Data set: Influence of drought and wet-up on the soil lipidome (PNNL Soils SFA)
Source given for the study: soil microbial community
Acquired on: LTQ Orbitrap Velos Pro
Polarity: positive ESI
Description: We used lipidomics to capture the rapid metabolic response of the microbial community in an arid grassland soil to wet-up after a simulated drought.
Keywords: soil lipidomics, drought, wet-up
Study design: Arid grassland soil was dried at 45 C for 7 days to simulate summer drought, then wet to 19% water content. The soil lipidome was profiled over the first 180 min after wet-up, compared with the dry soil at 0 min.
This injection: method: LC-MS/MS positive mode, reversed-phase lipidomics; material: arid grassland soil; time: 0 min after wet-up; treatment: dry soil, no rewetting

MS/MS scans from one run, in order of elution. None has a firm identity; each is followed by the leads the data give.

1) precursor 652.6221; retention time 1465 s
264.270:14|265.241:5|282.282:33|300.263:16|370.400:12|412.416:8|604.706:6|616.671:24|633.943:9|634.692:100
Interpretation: Ion formula probably C41H82NO4+. Much of the strong signal is not assigned to this ion.

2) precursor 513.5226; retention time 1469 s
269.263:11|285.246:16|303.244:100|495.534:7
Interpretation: Ion formula C33H69O3+; adduct and structure open. This scan alone may not settle the call. Much of the strong signal is not assigned to this ion.

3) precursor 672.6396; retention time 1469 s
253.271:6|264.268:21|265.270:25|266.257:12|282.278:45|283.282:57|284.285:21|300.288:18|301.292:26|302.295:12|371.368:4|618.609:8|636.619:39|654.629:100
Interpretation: Ion formula probably C41H84NO5+. The selected precursor is its M+2 isotope peak.

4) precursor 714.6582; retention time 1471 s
95.085:6 "C7H11+"|252.268:16 "C17H34N+"|264.268:44 "C18H34N+"|265.252:21 "C18H33O+"|278.284:5 "C19H36N+"|282.279:100 "C18H36NO+"|296.294:13 "C19H38NO+"|300.289:37 "C18H38NO2+"|318.300:5 "C18H40NO3+"|340.284:7 "C20H38NO3+"|642.617:5 "C43H80NO2+ (H8O4 lost)"|660.628:26 "C43H82NO3+ (3 H2O lost)"|678.638:46 "C43H84NO4+ (2 H2O lost)"|696.648:60 "C43H86NO5+ (H2O lost)"
Interpretation: A weak lead: Cer 43:0;O5, C43H87NO6, [M+H]+. (p = 0.59)

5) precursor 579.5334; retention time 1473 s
95.085:33 "C7H11+"|97.101:15 "C7H13+"|109.101:25 "C8H13+"|111.116:7 "C8H15+"|123.116:16 "C9H15+"|125.132:2 "C9H17+"|137.132:8 "C10H17+"|151.148:3 "C11H19+"|165.164:2 "C12H21+"|239.236:12 "C16H31O+"|249.258:2 "C18H33+"|267.267:7 "C18H35O+"|284.294:2|579.532:100 "precursor"
Interpretation: Ion formula probably C37H71O4+.

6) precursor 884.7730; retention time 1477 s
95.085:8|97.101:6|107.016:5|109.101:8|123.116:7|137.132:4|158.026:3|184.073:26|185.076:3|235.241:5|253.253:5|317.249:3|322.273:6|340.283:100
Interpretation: Small ions: 123.116 C9H15+, 109.101 C8H13+, 97.101 C7H13+, 95.085 C7H11+.

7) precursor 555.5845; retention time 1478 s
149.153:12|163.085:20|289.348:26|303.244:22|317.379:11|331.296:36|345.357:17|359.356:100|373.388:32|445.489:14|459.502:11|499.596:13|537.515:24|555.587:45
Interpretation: Ion formula C40H75+; adduct and structure open. This scan alone may not settle the call. Much of the strong signal is not assigned to this ion.

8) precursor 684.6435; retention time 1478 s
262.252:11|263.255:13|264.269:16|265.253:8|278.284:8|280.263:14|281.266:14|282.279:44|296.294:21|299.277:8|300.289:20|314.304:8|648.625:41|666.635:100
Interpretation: Likely inorganic or metal-containing ion. This scan alone may not settle the call. (p = 0.72)

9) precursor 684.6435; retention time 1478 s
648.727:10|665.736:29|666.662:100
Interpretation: Likely inorganic or metal-containing ion. (p = 0.65)

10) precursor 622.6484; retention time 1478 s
267.268:61 "C18H35O+"|295.299:4 "C20H39O+"|323.330:82 "C22H43O+"|324.326:3|325.329:3|338.340:3|339.344:3|622.649:100 "precursor"
Interpretation: Ion formula probably C41H84NO2+. (p = 0.86)

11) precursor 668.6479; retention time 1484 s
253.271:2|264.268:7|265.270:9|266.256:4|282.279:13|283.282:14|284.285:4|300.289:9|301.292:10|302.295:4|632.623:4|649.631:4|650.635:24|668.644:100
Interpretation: Likely inorganic or metal-containing ion. This scan alone may not settle the call. (p = 0.65)

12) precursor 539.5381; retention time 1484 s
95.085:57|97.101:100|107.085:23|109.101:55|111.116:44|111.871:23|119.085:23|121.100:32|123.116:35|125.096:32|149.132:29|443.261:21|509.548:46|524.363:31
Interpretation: Ranked ion formulas (unconfirmed): C35H71O3+ (57% of fragment height). The first would be C35H70O3 as [M+H]+. If C35H71O3+: main product ions: 149.132 C11H17+, 125.096 C8H13O+, 123.116 C9H15+, 121.100 C9H13+, 119.085 C9H11+, 111.116 C8H15+, 109.101 C8H13+, 107.085 C8H11+, 97.101 C7H13+, 95.085 C7H11+.

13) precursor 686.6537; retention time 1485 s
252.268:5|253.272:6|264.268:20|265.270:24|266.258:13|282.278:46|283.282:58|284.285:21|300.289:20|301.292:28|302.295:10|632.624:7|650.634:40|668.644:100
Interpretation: Ion formula probably C42H86NO5+. The selected precursor is its M+2 isotope peak.

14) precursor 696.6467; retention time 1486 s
121.102:6 "C9H13+"|135.117:8 "C10H15+"|245.225:9 "C18H29+"|250.251:11|262.252:93 "C18H32N+"|263.235:19 "C18H31O+"|280.262:100 "C18H34NO+"|294.279:8 "C19H36NO+"|298.273:59 "C18H36NO2+"|311.293:96 "C20H39O2+"|398.400:10|591.002:6|660.623:39|678.636:92 "C43H84NO4+ (H2O lost)"
Interpretation: C43H86NO5+; most likely C43H85NO5 as [M+H]+. No structure assigned. (p = 0.97)

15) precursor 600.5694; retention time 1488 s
121.064:100 "C8H9O+"|138.091:51 "C8H12NO+"|600.565:32 "precursor"
Interpretation: Tentatively N-[2-(4-hydroxyphenyl)ethyl]dotriacontanamide, CCCCCCCCCCCCCCCCCCCCCCCCCCCCCCCC(=O)NCCc1ccc(O)cc1 or a related isomer (C40H73NO2, [M+H]+). Likely class: Phenols. (p = 0.60).
Structure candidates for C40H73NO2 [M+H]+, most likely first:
- N-[2-(4-hydroxyphenyl)ethyl]dotriacontanamide, CCCCCCCCCCCCCCCCCCCCCCCCCCCCCCCC(=O)NCCc1ccc(O)cc1 60%
- none of these 40%
